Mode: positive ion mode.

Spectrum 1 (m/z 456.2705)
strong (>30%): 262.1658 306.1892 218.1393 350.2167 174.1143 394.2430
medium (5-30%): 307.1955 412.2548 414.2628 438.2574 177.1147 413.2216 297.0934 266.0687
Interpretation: Precursor loses H2O to 438.2574, C2H2O to 414.2628. Candidate ion formulas, none certain: C20H43NO8P+, score 0.69; C22H38N3O7+, score 0.30. If right, neutral C20H42NO8P, [M+H]+. Under C20H43NO8P+: fragment formulas: 438.2574 C20H41NO7P+, 414.2628 C18H41NO7P+, 262.1658 C12H24NO5+, 218.1393 C10H20NO4+, 174.1143 C8H16NO3+. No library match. tR 2.6 min.

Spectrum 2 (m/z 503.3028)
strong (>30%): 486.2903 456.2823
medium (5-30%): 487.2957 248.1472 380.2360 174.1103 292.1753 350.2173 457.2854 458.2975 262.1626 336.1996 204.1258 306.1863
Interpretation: Tentative composition C22H47O12+. This scan alone may not settle the call. Some main peaks are unassigned, so the spectrum may be mixed. tR 2.6 min.

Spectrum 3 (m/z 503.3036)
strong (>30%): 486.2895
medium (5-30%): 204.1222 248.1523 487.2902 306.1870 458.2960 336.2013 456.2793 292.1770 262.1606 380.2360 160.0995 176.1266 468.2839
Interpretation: Tentative composition C22H47O12+. This scan alone may not settle the call. Some main peaks are unassigned, so the spectrum may be mixed. tR 2.6 min.

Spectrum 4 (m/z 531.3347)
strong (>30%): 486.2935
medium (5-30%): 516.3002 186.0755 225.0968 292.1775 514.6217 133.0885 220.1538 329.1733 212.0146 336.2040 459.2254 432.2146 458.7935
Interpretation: Tentative composition C24H51O12+. This ion alone may not settle the call. Some main peaks are unassigned, so the spectrum may be mixed. tR 2.6 min.

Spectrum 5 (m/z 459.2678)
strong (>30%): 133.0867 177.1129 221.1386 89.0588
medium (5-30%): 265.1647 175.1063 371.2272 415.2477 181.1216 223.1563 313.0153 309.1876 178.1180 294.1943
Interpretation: Fragments with one fitting formula: 89.0588 C4H9O2+. Candidate ion formulas, none certain: C22H39N2O8+, score 0.20. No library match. tR 2.7 min.

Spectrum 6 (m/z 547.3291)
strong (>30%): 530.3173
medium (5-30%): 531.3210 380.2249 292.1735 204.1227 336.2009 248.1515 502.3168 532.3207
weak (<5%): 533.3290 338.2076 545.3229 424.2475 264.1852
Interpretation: Tentative composition C24H51O13+. This scan alone may not settle the call. Some main peaks are unassigned, so the spectrum may be mixed. tR 2.7 min.

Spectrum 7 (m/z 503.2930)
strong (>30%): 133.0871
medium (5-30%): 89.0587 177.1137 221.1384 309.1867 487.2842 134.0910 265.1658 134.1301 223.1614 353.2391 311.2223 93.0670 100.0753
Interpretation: Fragments with one fitting formula: 134.1301 C5H16N3O+, 89.0587 C4H9O2+. No formula scored well. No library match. tR 2.8 min.

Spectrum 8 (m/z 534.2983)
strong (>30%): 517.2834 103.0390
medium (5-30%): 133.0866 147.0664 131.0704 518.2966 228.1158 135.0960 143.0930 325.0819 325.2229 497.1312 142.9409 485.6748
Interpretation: No formula scored well. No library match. tR 2.8 min.

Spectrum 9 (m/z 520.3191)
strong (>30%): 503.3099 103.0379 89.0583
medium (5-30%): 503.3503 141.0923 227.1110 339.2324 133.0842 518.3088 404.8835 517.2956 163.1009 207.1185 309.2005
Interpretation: Fragments with one fitting formula: 103.0379 C4H7O3+, 89.0583 C4H9O2+. No formula scored well. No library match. tR 2.8 min.

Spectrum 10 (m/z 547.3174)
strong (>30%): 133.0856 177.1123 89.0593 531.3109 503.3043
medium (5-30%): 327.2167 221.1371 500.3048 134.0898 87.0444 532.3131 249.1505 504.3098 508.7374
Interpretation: Fragments with one fitting formula: 89.0593 C4H9O2+, 87.0444 C4H7O2+. No formula scored well. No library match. tR 2.9 min.

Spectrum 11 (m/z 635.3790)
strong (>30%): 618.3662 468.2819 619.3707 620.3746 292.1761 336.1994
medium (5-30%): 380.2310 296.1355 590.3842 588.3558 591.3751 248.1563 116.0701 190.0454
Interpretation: Tentative composition C28H59O15+. This scan alone may not settle the call. Some main peaks are unassigned, so the spectrum may be mixed. tR 2.9 min.

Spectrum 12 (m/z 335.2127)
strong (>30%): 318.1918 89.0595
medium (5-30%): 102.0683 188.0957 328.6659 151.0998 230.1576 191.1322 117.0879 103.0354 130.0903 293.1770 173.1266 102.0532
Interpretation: Fragments with one fitting formula: 102.0532 C4H8NO2+, 89.0595 C4H9O2+. No formula scored well. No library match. tR 3.0 min.

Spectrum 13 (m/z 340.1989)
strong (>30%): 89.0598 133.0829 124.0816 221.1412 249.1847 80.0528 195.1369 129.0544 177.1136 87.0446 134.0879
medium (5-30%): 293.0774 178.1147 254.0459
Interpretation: Fragments with one fitting formula: 89.0598 C4H9O2+, 87.0446 C4H7O2+. No formula scored well. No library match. tR 3.1 min.

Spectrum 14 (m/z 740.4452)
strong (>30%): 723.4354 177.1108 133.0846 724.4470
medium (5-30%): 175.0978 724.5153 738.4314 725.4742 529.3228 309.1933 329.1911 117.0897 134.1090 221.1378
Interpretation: No formula scored well. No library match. tR 3.2 min.

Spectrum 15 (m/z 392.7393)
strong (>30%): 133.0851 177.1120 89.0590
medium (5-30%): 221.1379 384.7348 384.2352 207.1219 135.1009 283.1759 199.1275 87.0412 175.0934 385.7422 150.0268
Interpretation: Fragments with one fitting formula: 135.1009 C6H15O3+, 89.0590 C4H9O2+. No formula scored well. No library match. tR 3.2 min.

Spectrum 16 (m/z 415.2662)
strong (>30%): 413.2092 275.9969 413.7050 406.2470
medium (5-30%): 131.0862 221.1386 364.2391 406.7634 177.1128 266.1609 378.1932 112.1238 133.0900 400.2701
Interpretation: No formula scored well. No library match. tR 3.2 min.

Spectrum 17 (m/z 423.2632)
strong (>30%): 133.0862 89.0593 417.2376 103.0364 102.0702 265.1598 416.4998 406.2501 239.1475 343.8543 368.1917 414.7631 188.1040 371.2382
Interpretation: Fragments with one fitting formula: 89.0593 C4H9O2+. No formula scored well. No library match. tR 3.3 min.

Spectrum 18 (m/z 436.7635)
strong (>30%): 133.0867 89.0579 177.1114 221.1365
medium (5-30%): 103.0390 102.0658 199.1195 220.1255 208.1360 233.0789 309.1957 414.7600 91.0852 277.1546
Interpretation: Fragments with one fitting formula: 91.0852 C3H11N2O+, 89.0579 C4H9O2+. No formula scored well. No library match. tR 3.3 min.

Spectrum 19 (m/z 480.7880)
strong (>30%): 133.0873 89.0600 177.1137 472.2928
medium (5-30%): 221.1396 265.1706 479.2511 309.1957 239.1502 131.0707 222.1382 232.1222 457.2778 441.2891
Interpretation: Fragments with one fitting formula: 89.0600 C4H9O2+. No formula scored well. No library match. tR 3.4 min.

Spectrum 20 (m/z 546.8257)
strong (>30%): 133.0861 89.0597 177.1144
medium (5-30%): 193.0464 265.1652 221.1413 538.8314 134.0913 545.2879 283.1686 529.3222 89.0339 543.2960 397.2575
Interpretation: Fragments with one fitting formula: 89.0597 C4H9O2+. No formula scored well. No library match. tR 3.5 min.

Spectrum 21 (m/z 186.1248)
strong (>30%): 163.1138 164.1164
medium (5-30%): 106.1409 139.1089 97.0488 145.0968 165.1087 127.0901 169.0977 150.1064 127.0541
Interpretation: Precursor loses NH3 to 169.0977. No formula scored well. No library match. tR 3.5 min.

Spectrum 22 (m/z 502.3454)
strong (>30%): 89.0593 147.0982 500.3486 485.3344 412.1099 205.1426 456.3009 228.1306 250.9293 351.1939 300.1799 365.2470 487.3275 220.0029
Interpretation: Precursor loses C2H6O to 456.3009. Fragments with one fitting formula: 89.0593 C4H9O2+. No formula scored well. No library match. tR 3.7 min.

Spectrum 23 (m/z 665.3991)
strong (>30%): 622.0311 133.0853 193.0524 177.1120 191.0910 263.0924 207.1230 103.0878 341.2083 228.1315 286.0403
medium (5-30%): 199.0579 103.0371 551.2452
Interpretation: Fragments with one fitting formula: 103.0878 C4H11N2O+, 103.0371 C4H7O3+. No formula scored well. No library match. tR 3.7 min.

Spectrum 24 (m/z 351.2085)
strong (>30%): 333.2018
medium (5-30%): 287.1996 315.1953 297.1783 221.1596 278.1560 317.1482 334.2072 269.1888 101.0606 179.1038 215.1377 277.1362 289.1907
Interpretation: Precursor loses 3 H2O to 297.1783. Candidate ion formulas, none certain: C19H31N2O2S+, score 0.13. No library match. tR 3.7 min.

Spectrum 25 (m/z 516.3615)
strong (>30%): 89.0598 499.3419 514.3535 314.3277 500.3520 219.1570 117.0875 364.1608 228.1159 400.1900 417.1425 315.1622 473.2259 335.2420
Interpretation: Fragments with one fitting formula: 89.0598 C4H9O2+. No formula scored well. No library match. tR 3.9 min.

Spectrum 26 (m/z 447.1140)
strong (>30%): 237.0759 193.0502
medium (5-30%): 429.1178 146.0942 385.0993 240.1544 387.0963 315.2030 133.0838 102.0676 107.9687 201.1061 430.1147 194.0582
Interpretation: Precursor loses C2H4O2 to 387.0963. Candidate ion formulas, none certain: C20H23N4O4S2+, score 0.08. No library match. tR 4.1 min.

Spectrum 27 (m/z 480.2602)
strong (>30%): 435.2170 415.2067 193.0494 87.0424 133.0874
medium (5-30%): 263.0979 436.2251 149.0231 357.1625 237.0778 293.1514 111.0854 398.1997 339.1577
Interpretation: Fragments with one fitting formula: 87.0424 C4H7O2+. No formula scored well. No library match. tR 4.2 min.

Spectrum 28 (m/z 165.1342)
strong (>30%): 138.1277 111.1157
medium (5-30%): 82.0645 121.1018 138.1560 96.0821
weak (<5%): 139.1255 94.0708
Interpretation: Fragments with one fitting formula: 111.1157 C8H15+. No formula scored well. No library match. tR 4.3 min.

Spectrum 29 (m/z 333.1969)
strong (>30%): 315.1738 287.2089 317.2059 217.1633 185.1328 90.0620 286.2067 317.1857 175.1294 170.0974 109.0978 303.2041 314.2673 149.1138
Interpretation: No formula scored well. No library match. tR 4.4 min.

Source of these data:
Species: Homo sapiens
Instrument: maXis
Preparation in this study: Skin swab extracts analysed by LC-MS/MS on a maXis qTOF instrument.
Sample metadata: material: skin swab extract
Data set: skin swabs
Tags: skin swabs, lesions
